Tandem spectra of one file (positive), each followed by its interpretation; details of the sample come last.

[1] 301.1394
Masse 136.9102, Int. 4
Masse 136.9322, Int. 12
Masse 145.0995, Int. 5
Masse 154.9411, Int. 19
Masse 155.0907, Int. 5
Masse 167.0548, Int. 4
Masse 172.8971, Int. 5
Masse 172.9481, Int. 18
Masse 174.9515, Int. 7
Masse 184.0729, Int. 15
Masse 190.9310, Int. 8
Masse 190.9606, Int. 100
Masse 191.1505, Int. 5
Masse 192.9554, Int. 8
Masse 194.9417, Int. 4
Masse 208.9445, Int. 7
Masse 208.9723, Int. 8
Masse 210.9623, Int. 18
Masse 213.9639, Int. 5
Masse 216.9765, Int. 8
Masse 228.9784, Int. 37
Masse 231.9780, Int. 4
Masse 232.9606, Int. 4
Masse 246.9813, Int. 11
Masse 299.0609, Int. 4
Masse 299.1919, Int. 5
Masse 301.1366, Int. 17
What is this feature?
Tentative composition C16H22NaO4+. Another ion of the same compound would help confirm this. Much of the strong signal is not assigned to this ion. Retention time: 6.3 min.

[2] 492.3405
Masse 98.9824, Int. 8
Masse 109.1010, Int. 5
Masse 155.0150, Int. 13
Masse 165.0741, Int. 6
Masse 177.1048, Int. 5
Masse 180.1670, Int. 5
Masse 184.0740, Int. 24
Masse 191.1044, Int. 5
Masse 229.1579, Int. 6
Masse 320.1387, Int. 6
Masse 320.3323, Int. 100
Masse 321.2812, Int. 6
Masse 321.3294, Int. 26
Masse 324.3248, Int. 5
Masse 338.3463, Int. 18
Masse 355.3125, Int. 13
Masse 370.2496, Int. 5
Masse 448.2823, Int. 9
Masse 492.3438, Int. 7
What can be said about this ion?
Likely the lipid LPE O-20:2 (C25H50NO6P, [M+H]+). (p = 0.82). Retention time: 6.6 min.
Assigned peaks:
m/z 492.3438 C25H51NO6P+ (precursor)
m/z 448.2823 C22H43NO6P+ (loss of C3H8)
m/z 324.3248 C21H42NO+ (loss of C4H9O5P)
m/z 320.3323 C22H42N+ (loss of C3H9O6P)
m/z 229.1579 C16H21O+
m/z 109.1010 C8H13+

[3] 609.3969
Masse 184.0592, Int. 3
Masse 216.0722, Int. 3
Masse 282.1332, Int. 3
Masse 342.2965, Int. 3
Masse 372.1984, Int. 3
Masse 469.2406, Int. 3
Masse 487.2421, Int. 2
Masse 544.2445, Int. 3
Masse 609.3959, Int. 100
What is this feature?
Tentative composition C34H57O9+. A better scan would help confirm this. Retention time: 6.7 min.

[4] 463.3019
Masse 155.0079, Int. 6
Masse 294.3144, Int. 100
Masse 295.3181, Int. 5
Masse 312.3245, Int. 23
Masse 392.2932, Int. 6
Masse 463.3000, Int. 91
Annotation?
Ion formula C25H44NaO6+; adduct and structure open. Another ion of the same compound would help confirm this. Retention time: 6.5 min.

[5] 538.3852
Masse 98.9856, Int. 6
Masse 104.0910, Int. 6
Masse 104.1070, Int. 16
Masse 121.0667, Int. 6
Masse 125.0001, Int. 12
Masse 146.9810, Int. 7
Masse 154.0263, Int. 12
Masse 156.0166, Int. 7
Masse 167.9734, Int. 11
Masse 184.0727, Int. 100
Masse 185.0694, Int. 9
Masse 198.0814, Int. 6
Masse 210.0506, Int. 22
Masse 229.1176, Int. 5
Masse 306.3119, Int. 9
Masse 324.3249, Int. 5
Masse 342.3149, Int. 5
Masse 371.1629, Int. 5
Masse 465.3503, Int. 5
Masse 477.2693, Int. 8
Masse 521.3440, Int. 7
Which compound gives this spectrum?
Ion C27H57NO7P+, likely [M+H]+ of C27H56NO7P; structure open. (p = 0.99). Retention time: 6.6 min.
Assigned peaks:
m/z 342.3149 C24H40N+ (loss of C3H17O7P)
m/z 324.3249 C21H42NO+
m/z 210.0506 C6H13NO5P+
m/z 184.0727 C5H15NO4P+
m/z 154.0263 C3H9NO4P+
m/z 125.0001 C2H6O4P+
m/z 104.1070 C5H14NO+

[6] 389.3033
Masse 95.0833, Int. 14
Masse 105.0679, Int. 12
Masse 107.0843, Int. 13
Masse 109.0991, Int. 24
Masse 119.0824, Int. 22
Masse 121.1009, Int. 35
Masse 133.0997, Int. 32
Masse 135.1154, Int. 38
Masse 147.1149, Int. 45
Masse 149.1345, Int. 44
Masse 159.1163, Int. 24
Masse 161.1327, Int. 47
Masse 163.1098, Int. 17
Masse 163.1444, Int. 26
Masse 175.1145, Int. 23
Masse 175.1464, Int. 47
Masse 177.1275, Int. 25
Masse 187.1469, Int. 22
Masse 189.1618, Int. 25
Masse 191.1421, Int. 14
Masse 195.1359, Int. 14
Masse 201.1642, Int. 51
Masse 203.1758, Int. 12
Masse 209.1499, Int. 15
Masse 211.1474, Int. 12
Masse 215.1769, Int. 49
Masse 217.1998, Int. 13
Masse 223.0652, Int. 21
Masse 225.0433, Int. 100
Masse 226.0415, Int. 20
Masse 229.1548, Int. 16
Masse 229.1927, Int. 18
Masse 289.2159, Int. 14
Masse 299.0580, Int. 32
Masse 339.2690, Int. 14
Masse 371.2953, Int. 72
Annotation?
Ion formula C25H41O3+; adduct and structure open. A better scan would help confirm this. Much of the strong signal is not assigned to this ion. Retention time: 6.4 min.

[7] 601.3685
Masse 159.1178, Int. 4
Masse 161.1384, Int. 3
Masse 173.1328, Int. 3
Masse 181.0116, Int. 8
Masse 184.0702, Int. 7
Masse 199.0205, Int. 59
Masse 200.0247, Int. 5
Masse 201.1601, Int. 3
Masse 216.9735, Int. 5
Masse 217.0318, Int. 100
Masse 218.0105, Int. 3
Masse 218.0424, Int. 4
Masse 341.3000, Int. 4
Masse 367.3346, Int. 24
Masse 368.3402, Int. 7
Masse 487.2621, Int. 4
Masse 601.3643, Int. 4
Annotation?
Ion C33H54NaO8+, likely [M+Na]+ of C33H54O8; structure open. (p = 0.89). Retention time: 6.6 min.
Assigned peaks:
m/z 601.3643 C33H54NaO8+ (precursor)
m/z 217.0318 C6H10NaO7+
m/z 199.0205 C6H8NaO6+

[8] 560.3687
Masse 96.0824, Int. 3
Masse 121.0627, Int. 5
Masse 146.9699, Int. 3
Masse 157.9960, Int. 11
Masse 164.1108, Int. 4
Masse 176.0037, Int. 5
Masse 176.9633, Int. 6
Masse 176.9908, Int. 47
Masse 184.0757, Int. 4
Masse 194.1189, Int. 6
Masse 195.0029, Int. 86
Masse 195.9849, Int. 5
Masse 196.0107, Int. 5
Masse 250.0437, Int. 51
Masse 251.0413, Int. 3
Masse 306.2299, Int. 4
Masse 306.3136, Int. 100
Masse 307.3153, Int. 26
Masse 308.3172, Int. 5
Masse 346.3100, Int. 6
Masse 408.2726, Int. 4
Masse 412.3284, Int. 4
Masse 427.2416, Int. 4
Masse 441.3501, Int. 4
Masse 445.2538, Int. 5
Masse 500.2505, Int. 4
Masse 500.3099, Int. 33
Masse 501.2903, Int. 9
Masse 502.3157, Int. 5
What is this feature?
A weak lead: LPC 19:0, C27H56NO7P, [M+Na]+. A better scan would help confirm this. (p = 0.53). Retention time: 6.7 min.
Assigned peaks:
m/z 500.3099 C24H48NNaO6P+ (loss of C3H8O)
m/z 250.0437 C6H14NNaO6P+
m/z 195.0029 C3H9NaO6P+
m/z 176.9908 C3H7NaO5P+
m/z 121.0627 C6H10NaO+

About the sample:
Source given for the study: animalia
MS platform: maXis
Preparation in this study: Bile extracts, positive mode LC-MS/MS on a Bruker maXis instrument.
Sample metadata: method: positive mode LC-MS/MS, maXis; material: bile
Title: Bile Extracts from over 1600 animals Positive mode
Tags: Bile Acids, Animals, Bile Salts
Accession: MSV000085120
